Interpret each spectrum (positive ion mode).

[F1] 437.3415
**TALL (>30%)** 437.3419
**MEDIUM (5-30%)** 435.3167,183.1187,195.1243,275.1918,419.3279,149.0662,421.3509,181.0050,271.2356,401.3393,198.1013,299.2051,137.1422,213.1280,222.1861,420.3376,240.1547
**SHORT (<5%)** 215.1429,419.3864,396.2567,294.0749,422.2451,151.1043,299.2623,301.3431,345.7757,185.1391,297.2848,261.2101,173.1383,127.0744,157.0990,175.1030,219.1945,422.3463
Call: Tentative composition C30H45O2+. This spectrum alone may not be enough to confirm it. It comes off at 485 s.

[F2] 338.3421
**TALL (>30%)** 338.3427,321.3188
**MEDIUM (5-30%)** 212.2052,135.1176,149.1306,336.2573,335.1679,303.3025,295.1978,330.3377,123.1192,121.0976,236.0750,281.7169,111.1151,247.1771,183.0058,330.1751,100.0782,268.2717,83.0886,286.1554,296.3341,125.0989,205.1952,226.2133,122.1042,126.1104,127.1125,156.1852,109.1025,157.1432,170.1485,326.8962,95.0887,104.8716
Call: The ion is C22H44NO+. This scan alone may not settle the call. It comes off at 511 s.

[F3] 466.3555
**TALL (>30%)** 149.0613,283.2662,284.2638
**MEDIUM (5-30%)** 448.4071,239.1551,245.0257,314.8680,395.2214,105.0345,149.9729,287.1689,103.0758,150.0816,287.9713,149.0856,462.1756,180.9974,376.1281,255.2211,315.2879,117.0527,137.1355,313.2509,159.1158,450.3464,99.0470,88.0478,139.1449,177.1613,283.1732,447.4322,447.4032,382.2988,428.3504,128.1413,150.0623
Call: Tentative composition C27H48NO5+. It comes off at 526 s.

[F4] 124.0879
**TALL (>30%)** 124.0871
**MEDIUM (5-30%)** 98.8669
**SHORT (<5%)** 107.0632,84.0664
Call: Tentative composition C6H10N3+. It comes off at 532 s.

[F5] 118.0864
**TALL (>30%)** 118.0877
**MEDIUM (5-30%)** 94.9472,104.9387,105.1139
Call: Tentative composition C5H12NO2+. It comes off at 535 s.

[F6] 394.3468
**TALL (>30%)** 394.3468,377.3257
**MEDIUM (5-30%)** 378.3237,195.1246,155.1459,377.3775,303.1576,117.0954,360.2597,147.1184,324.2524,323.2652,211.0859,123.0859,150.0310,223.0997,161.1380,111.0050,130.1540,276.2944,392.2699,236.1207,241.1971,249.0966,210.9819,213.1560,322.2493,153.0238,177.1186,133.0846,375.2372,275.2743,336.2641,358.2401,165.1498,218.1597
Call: Fragments with one fitting formula: 155.1459 C10H19O+, 147.1184 C11H15+. It comes off at 544 s.

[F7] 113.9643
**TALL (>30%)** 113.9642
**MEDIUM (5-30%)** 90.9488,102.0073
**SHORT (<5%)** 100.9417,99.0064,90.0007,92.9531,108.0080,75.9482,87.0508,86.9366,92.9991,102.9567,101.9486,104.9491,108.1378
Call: Likely inorganic or metal-containing ion. This scan alone may not settle the call. Confidence 0.77. It comes off at 600 s.

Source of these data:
Organism or sample type: Homo sapiens
MS platform: maXis
Preparation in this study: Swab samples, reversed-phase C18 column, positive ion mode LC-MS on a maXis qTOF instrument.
Material: skin swab, head
Method: C18 column, positive mode, maXis
Dataset: Surferbiome Morocco
Tags: surferbiome, americangut
